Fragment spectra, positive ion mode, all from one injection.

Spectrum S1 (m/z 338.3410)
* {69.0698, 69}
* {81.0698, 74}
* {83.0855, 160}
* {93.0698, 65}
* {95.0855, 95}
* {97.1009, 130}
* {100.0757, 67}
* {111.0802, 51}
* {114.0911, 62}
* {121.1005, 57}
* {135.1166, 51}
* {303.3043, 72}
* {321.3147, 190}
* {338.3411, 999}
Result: Likely formula C22H43NO ([M+H]+, ion C22H44NO+). Likely class: Fatty Acyls. Confidence 0.94. Eluted at 1144 s.
Peaks:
- 69.0698 = C5H9+
- 81.0698 = C6H9+
- 83.0855 = C6H11+
- 93.0698 = C7H9+
- 95.0855 = C7H11+
- 97.1009 = C7H13+
- 100.0757 = C5H10NO+
- 111.0802 = C7H11O+
- 114.0911 = C6H12NO+
- 121.1005 = C9H13+
- 135.1166 = C10H15+
- 303.3043 = C22H39+
- 321.3147 = C22H41O+
- 338.3411 = C22H44NO+ (precursor)

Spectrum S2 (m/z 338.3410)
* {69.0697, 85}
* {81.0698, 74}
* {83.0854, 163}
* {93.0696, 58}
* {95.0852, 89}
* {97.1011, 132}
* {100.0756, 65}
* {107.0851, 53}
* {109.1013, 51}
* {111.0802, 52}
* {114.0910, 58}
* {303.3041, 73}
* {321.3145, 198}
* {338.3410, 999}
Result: Likely formula C22H43NO ([M+H]+, ion C22H44NO+). Likely class: Fatty Acyls. Confidence 0.94. Eluted at 1145 s.
Peaks:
- 69.0697 = C5H9+
- 81.0698 = C6H9+
- 83.0854 = C6H11+
- 93.0696 = C7H9+
- 95.0852 = C7H11+
- 97.1011 = C7H13+
- 100.0756 = C5H10NO+
- 107.0851 = C8H11+
- 109.1013 = C8H13+
- 111.0802 = C7H11O+
- 114.0910 = C6H12NO+
- 303.3041 = C22H39+
- 321.3145 = C22H41O+
- 338.3410 = C22H44NO+ (precursor)

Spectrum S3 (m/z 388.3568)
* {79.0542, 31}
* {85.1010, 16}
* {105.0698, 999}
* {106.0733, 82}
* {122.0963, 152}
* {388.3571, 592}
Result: [M+H]+ of C26H45NO; a weak lead is N-(2-phenylethyl)octadecanamide, CCCCCCCCCCCCCCCCCC(=O)NCCc1ccccc1 or something close to it. The candidate was generated in silico. Likely class: Fatty Acyls. Confidence 0.67. Eluted at 1161 s.
Peaks:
- 105.0698 = C8H9+
- 122.0963 = C8H12N+
- 388.3571 = C26H46NO+ (precursor)
Ranked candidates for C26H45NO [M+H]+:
- N-(2-phenylethyl)octadecanamide, CCCCCCCCCCCCCCCCCC(=O)NCCc1ccccc1 (in silico) 67%
- other 33%

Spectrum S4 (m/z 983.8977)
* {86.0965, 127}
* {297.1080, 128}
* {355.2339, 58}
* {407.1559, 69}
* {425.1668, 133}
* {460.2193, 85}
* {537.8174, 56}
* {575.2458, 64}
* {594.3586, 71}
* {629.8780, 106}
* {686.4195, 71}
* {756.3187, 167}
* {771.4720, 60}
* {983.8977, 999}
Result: Small ions: 86.0965 C5H12N+. Often a marker: 86.0965 (leucine or isoleucine immonium); isomers are possible. No formula scored well. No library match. Eluted at 1180 s.

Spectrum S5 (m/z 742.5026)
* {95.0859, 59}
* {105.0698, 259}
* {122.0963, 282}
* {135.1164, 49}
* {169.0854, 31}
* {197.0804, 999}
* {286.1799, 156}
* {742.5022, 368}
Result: Small ions: 122.0963 C8H12N+, 105.0698 C8H9+, 95.0859 C7H11+. Ranked ion formulas (unconfirmed): C40H73NO9P+ 0.43; C47H68NO6+ 0.28. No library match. Eluted at 1180 s.

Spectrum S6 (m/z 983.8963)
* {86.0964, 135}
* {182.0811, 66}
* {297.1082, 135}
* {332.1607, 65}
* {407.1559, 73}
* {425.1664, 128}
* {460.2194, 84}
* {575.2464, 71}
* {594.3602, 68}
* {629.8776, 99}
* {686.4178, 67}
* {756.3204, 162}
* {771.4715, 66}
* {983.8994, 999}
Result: Small ions: 86.0964 C5H12N+. Often a marker: 86.0964 (leucine or isoleucine immonium); isomers are possible. No formula scored well. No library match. Eluted at 1182 s.

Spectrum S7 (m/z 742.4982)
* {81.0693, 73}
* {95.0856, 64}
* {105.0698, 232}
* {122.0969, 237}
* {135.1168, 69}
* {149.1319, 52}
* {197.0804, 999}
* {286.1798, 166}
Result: Small ions: 149.1319 C11H17+, 135.1168 C10H15+, 122.0969 C8H12N+, 105.0698 C8H9+, 95.0856 C7H11+, 81.0693 C6H9+. Ranked ion formulas (unconfirmed): C40H73NO9P+ 0.17. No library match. Eluted at 1182 s.

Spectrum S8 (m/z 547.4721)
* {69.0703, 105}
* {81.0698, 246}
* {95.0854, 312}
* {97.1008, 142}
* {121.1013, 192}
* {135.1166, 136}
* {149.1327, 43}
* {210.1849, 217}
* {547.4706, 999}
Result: Small ions: 149.1327 C11H17+, 135.1166 C10H15+, 121.1013 C9H13+, 97.1008 C7H13+, 95.0854 C7H11+, 81.0698 C6H9+, 69.0703 C5H9+. No formula scored well. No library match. Eluted at 1186 s.

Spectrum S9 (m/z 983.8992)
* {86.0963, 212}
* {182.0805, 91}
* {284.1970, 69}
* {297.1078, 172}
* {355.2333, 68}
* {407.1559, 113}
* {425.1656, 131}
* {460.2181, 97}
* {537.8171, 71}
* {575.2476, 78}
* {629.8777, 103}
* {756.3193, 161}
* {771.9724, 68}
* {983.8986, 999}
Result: Small ions: 86.0963 C5H12N+. Often a marker: 86.0963 (leucine or isoleucine immonium); isomers are possible. No formula scored well. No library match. Eluted at 1195 s.

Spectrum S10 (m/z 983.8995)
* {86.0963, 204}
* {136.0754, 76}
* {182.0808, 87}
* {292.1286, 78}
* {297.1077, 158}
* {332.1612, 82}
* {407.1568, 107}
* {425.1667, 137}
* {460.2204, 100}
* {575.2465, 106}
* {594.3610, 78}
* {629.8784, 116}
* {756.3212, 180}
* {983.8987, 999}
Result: Small ions: 136.0754 C8H10NO+, 86.0963 C5H12N+. Often a marker: 136.0754 (tyrosine immonium), 86.0963 (leucine or isoleucine immonium); isomers are possible. No formula scored well. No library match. Eluted at 1197 s.

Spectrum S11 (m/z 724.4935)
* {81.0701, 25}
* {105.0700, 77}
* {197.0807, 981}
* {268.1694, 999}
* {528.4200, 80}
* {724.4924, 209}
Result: Small ions: 105.0700 C8H9+. Ranked ion formulas (unconfirmed): C47H66NO5+ 0.48. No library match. Eluted at 1199 s.

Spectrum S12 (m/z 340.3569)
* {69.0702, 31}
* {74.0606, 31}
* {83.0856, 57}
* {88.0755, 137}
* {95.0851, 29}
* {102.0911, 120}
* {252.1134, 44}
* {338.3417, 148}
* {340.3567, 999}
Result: Likely formula C22H45NO ([M+H]+, ion C22H46NO+). Confidence 0.93. Eluted at 1206 s.
Peaks:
- 69.0702 = C5H9+
- 74.0606 = C3H8NO+
- 83.0856 = C6H11+
- 88.0755 = C4H10NO+
- 95.0851 = C7H11+
- 102.0911 = C5H12NO+
- 340.3567 = C22H46NO+ (precursor)
Ranked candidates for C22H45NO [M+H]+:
- Docosanamide, CCCCCCCCCCCCCCCCCCCCCC(N)=O 50%
- other 50%

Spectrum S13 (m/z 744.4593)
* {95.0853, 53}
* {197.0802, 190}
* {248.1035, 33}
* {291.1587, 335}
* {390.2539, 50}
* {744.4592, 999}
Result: Small ions: 95.0853 C7H11+. Ranked ion formulas (unconfirmed): C42H67NO8P+ 0.27. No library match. Eluted at 1236 s.

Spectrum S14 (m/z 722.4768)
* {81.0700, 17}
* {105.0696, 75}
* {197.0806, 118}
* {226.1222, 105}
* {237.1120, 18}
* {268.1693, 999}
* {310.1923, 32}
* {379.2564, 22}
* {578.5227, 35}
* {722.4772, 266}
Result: Small ions: 105.0696 C8H9+. Ranked ion formulas (unconfirmed): C47H64NO5+ 0.41; C40H69NO8P+ 0.31. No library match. Eluted at 1237 s.

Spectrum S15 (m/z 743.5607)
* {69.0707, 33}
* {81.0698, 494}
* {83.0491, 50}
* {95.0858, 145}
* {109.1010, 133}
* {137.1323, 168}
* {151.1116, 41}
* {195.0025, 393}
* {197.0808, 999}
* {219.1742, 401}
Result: Small ions: 137.1323 C10H17+, 109.1010 C8H13+, 95.0858 C7H11+, 81.0698 C6H9+. No formula scored well. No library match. Eluted at 1331 s.

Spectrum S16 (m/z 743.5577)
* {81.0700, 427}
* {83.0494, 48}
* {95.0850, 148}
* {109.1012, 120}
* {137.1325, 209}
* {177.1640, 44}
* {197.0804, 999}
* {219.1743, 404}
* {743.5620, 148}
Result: Ranked ion formulas (unconfirmed): C42H80O8P+ 0.76; C44H75N2O7+ 0.12. If right, neutral C42H79O8P, [M+H]+. Assuming C42H80O8P+: main product ions: 219.1743 C15H23O+, 197.0804 C10H13O4+, 177.1640 C13H21+, 137.1325 C10H17+, 109.1012 C8H13+, 95.0850 C7H11+, 83.0494 C5H7O+, 81.0700 C6H9+. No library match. Eluted at 1332 s.

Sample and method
Sample origin: Pseudoalteromonas
Instrument: impact II
Extract: Lyophilized
Medium: agar
Strain: DL2-H3
Study: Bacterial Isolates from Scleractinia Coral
